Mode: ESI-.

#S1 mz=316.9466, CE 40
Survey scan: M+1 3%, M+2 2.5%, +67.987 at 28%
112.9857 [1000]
Likely inorganic or metal-containing ion. Estimated probability 0.80. Retention 366 s.

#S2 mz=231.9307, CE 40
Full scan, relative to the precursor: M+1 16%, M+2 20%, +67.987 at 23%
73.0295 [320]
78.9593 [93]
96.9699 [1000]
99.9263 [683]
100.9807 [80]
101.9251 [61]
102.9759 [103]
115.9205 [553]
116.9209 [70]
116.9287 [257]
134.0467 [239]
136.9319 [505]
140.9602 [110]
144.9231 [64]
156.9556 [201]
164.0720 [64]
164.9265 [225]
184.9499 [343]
Likely inorganic or metal-containing ion. Estimated probability 0.80. Retention 367 s.

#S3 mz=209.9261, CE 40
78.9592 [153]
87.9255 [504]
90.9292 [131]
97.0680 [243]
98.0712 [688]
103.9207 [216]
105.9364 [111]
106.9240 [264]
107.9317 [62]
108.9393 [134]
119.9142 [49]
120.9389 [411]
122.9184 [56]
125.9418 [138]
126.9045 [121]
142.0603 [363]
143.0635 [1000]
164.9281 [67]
Likely inorganic or metal-containing ion. Estimated probability 0.65. Retention 367 s.

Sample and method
Organism or sample type: Caenorhabditis elegans
Preparation in this study: Pooled samples resuspended in 120 uL water; HSS T3 UPLC, water/acetonitrile with 0.1% formic acid gradient; Q Exactive Orbitrap, positive and negative, 70-1000 m/z, data-dependent MS/MS.
This injection: fraction: 4-4.5 min; treatment: heat shock; method: negative mode; fractionation: fraction 4-4.5 min
Project: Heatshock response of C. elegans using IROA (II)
